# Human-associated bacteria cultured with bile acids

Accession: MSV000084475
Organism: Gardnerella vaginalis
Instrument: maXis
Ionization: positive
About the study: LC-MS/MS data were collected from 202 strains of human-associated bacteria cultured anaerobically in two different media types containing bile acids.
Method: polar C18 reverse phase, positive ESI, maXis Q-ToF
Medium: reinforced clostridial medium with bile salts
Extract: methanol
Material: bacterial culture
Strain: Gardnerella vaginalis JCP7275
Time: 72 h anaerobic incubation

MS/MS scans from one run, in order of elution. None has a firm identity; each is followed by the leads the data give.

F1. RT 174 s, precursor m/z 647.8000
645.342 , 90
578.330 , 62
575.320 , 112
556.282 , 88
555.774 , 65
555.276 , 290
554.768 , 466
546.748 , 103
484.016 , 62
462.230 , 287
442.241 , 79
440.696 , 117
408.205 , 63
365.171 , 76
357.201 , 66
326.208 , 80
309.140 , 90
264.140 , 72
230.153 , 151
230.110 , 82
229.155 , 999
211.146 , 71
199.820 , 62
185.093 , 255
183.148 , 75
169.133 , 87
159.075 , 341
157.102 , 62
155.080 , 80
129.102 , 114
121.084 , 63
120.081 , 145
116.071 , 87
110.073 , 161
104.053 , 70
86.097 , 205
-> Small ions: 120.081 C8H10N+, 116.071 C5H10NO2+, 86.097 C5H12N+.

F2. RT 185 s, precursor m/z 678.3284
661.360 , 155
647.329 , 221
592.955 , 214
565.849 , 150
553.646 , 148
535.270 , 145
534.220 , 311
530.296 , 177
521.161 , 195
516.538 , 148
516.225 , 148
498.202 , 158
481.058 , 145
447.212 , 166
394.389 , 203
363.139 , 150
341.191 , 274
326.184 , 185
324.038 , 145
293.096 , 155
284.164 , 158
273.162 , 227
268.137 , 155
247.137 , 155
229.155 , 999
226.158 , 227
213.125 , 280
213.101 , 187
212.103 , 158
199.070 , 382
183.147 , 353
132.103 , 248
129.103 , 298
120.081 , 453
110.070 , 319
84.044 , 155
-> Small ions: 132.103 C6H14NO2+, 129.103 C6H13N2O+, 120.081 C8H10N+, 110.070 C5H8N3+, 84.044 C4H6NO+.

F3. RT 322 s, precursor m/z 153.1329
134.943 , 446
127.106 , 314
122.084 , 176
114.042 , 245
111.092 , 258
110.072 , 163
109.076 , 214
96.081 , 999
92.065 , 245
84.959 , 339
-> Unassigned.
